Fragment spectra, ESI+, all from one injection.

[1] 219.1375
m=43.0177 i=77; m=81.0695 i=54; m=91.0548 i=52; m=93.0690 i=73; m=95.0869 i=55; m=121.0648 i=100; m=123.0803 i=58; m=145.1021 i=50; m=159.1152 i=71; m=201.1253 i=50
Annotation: Composition C14H19O2+; not identified further.

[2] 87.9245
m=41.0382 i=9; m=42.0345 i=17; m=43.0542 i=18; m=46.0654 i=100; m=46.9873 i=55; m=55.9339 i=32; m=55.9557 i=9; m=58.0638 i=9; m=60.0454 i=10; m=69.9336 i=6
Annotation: No confident formula. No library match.

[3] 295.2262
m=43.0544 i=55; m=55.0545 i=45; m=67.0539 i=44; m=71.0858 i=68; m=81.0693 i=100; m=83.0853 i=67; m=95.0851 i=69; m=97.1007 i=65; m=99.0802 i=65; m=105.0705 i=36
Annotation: By mass alone: 99.0802 C6H11O+, 97.1007 C7H13+, 95.0851 C7H11+, 83.0853 C6H11+, 81.0693 C6H9+, 71.0858 C5H11+, 67.0539 C5H7+, 55.0545 C4H7+, 43.0544 C3H7+. No confident formula. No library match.

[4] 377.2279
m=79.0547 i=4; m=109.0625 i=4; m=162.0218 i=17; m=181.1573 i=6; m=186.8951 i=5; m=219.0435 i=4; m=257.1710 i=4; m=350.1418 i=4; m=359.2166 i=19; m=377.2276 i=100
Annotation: Losses from the precursor: H2O to 359.2166. By mass alone: 79.0547 C6H7+. No confident formula. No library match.

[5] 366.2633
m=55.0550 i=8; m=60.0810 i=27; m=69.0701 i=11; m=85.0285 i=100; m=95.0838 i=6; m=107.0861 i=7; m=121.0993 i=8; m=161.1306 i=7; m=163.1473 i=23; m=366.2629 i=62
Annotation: A weak lead: CAR 14:3, C21H35NO4, [M+H]+. Confidence 0.66.
Annotated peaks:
366.2629 = precursor
163.1473 = C12H19+
107.0861 = C8H11+
85.0285 = C4H5O2+
69.0701 = C5H9+
60.0810 = C3H10N+
55.0550 = C4H7+

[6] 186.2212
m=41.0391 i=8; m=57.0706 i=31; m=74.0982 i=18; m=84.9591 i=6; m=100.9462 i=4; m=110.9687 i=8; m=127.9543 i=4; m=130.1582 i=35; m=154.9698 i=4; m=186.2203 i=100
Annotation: Best ion formula, uncertain: C12H28N+. The call may need more than this one scan. Confidence 0.84.
Annotated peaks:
186.2203 = precursor
130.1582 = C8H20N+ (loss of C4H8)
57.0706 = C4H9+ (loss of C8H19N)
41.0391 = C3H5+ (loss of C9H23N)

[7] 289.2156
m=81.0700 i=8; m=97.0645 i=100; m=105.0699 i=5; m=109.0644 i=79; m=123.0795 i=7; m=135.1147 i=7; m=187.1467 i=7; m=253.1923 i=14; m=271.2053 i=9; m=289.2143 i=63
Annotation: [M+H]+ of C19H28O2; best candidate, uncertain: Testosterone, CC12CCC(=O)C=C1CCC1C2CCC2(C)C(O)CCC12. Confidence 0.63.
Annotated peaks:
289.2143 = precursor
271.2053 = C19H27O+ (loss of H2O)
187.1467 = C14H19+ (loss of C5H10O2)
123.0795 = C8H11O+ (loss of C11H18O)
109.0644 = C7H9O+ (loss of C12H20O)
105.0699 = C8H9+ (loss of C11H20O2)
97.0645 = C6H9O+ (loss of C13H20O)
81.0700 = C6H9+
Chance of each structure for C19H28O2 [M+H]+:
Testosterone, CC12CCC(=O)C=C1CCC1C2CCC2(C)C(O)CCC12 63%
CC1CC2C(CCC3=CC(=O)CCC32C)C2CCC(O)C12 4%
none of these 33%

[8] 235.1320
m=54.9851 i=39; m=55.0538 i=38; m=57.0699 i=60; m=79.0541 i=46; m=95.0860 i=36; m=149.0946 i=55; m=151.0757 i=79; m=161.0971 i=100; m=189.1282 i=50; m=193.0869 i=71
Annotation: Best ion formula, uncertain: C14H19O3+. The call may need more than this one scan.

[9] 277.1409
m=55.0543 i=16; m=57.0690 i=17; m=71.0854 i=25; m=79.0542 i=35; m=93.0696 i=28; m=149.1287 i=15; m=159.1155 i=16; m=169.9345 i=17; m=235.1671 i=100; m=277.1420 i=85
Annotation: Best ion formula, uncertain: C14H22NaO4+. Confidence 0.84.
Annotated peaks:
277.1420 = precursor
159.1155 = C12H15+ (loss of C2H7NaO4)
93.0696 = C7H9+ (loss of C7H13NaO4)
79.0542 = C6H7+ (loss of C8H15NaO4)
71.0854 = C5H11+
57.0690 = C4H9+
55.0543 = C4H7+

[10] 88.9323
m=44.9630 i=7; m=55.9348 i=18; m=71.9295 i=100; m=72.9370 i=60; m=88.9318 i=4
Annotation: Likely inorganic or metal-containing ion. Confidence 0.80.

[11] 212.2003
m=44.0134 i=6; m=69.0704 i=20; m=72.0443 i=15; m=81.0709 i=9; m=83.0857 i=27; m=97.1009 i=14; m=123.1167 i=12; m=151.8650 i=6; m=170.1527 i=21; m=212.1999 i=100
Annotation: [M+H]+ of C13H25NO, probably N-Ethyl-4-menthane-3-carboxamide, CCNC(=O)C1CC(C)CCC1C(C)C. Confidence 0.77.
Annotated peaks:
212.1999 = precursor
170.1527 = C10H20NO+ (loss of C3H6)
123.1167 = C9H15+ (loss of C4H11NO)
97.1009 = C7H13+ (loss of C6H13NO)
83.0857 = C6H11+ (loss of C7H15NO)
72.0443 = C3H6NO+ (loss of C10H20)
69.0704 = C5H9+ (loss of C8H17NO)
44.0134 = CH2NO+ (loss of C12H24)
Chance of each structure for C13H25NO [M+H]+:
N-Ethyl-4-menthane-3-carboxamide, CCNC(=O)C1CC(C)CCC1C(C)C 77%
none of these 23%

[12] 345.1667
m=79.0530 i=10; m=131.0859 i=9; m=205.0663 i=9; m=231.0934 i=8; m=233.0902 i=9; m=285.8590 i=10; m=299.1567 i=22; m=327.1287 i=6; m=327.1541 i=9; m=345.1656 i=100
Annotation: Best ion formula, uncertain: C18H26NaO5+. A better scan would help confirm this.

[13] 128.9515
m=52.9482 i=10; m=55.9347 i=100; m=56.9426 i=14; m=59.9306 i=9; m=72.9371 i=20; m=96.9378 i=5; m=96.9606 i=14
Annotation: Likely inorganic or metal-containing ion. Confidence 0.80.

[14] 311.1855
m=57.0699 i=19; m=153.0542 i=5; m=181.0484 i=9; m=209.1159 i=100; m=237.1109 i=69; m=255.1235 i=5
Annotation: Best ion formula, uncertain: C17H27O5+. A better scan would help confirm this. Confidence 0.82.
Annotated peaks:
237.1109 = C13H17O4+ (loss of C4H10O)
209.1159 = C12H17O3+ (loss of C5H10O2)
181.0484 = C9H9O4+ (loss of C8H18O)
153.0542 = C8H9O3+ (loss of C9H18O2)
57.0699 = C4H9+

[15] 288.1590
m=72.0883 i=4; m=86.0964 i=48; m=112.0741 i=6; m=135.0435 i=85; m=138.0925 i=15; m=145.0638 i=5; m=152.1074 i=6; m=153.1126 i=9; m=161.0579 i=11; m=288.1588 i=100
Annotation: Formula candidates: C17H22NO3+, score 0.79. Top candidate: [M+H]+ of C17H21NO3. Assuming C17H22NO3+: fragment formulas: 152.1074 C9H14NO+, 145.0638 C10H9O+, 135.0435 C8H7O2+, 86.0964 C5H12N+. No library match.

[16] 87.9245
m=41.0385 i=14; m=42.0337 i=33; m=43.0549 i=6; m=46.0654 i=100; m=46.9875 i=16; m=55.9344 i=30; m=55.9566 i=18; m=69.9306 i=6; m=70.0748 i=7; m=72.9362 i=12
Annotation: No confident formula. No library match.

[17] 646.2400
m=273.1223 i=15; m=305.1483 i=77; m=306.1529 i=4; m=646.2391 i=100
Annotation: Formula candidates: C34H36N3O10+, score 0.40. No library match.

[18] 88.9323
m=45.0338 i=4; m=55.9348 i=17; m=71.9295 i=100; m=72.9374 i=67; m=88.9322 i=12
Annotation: Likely inorganic or metal-containing ion. Confidence 0.80.

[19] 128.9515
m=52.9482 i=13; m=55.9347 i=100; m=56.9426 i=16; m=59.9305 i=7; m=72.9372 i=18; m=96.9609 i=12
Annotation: Likely inorganic or metal-containing ion. Confidence 0.80.

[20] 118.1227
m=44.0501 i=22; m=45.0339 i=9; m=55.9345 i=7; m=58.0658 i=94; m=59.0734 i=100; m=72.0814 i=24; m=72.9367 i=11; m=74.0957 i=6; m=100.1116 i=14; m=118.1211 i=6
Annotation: [M+H]+ of C6H15NO, probably N,N-Diethylethanolamine, CCN(CC)CCO. Likely class: Organonitrogen compounds. Confidence 0.79.
Annotated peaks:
118.1211 = precursor
100.1116 = C6H14N+ (loss of H2O)
74.0957 = C4H12N+ (loss of C2H4O)
72.0814 = C4H10N+ (loss of C2H6O)
58.0658 = C3H8N+ (loss of C3H8O)
45.0339 = C2H5O+ (loss of C4H11N)
44.0501 = C2H6N+ (loss of C4H10O)
Chance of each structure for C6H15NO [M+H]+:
N,N-Diethylethanolamine, CCN(CC)CCO 79%
none of these 21%

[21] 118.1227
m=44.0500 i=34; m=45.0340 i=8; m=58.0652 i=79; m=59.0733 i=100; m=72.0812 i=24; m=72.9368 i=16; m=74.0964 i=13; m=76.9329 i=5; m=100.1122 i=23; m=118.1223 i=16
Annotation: [M+H]+ of C6H15NO, probably N,N-Diethylethanolamine, CCN(CC)CCO. Confidence 0.79.
Annotated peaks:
118.1223 = precursor
100.1122 = C6H14N+ (loss of H2O)
74.0964 = C4H12N+ (loss of C2H4O)
72.0812 = C4H10N+ (loss of C2H6O)
58.0652 = C3H8N+ (loss of C3H8O)
45.0340 = C2H5O+ (loss of C4H11N)
44.0500 = C2H6N+ (loss of C4H10O)
Chance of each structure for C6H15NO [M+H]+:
N,N-Diethylethanolamine, CCN(CC)CCO 79%
none of these 21%

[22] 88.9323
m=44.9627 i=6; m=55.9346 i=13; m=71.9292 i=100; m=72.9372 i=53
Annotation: Likely inorganic or metal-containing ion. Confidence 0.80.

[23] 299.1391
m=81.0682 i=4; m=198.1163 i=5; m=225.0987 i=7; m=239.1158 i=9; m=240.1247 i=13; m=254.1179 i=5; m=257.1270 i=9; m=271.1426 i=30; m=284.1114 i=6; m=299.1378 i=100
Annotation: Losses from the precursor: CO to 271.1426, C2H2O to 257.1270, CH3NO to 254.1179. No confident formula. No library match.

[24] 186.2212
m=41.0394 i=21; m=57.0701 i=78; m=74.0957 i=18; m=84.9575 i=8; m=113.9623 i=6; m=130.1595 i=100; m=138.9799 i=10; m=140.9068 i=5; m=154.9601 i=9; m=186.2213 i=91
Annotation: Best ion formula, uncertain: C12H28N+. The call may need more than this one scan. Confidence 0.64.
Annotated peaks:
186.2213 = precursor
130.1595 = C8H20N+ (loss of C4H8)
74.0957 = C4H12N+ (loss of C8H16)
57.0701 = C4H9+ (loss of C8H19N)
41.0394 = C3H5+ (loss of C9H23N)

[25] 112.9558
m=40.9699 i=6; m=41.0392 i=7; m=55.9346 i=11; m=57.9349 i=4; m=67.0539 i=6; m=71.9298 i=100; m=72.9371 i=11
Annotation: Likely inorganic or metal-containing ion. Confidence 0.80.

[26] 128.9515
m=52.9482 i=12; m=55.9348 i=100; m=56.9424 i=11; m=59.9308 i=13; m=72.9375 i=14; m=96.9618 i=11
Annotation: Likely inorganic or metal-containing ion. Confidence 0.80.

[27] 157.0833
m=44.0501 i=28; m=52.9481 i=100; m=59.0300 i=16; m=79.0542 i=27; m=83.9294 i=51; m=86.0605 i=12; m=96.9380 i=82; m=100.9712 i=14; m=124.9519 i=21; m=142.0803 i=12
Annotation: Likely inorganic or metal-containing ion. Confidence 0.80.

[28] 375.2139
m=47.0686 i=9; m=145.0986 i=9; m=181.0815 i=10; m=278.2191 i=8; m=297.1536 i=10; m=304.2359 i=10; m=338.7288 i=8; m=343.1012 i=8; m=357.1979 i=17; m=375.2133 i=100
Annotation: Best ion formula, uncertain: C20H32NaO5+.

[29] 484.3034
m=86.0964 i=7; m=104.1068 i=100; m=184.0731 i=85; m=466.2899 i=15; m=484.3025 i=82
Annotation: A weak lead: LPC 14:0;O, C22H46NO8P, [M+H]+. Confidence 0.93.
Annotated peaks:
484.3025 = precursor
466.2899 = C22H45NO7P+ (loss of H2O)
184.0731 = C5H15NO4P+
104.1068 = C5H14NO+
86.0964 = C5H12N+

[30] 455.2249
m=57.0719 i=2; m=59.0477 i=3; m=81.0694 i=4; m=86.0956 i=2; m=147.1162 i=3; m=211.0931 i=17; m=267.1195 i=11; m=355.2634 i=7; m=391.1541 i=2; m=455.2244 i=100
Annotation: By mass alone: 147.1162 C11H15+, 86.0956 C5H12N+, 81.0694 C6H9+. No confident formula. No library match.

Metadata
Organism: Homo sapiens
MS platform: 6545 Q-TOF LC/MS
Study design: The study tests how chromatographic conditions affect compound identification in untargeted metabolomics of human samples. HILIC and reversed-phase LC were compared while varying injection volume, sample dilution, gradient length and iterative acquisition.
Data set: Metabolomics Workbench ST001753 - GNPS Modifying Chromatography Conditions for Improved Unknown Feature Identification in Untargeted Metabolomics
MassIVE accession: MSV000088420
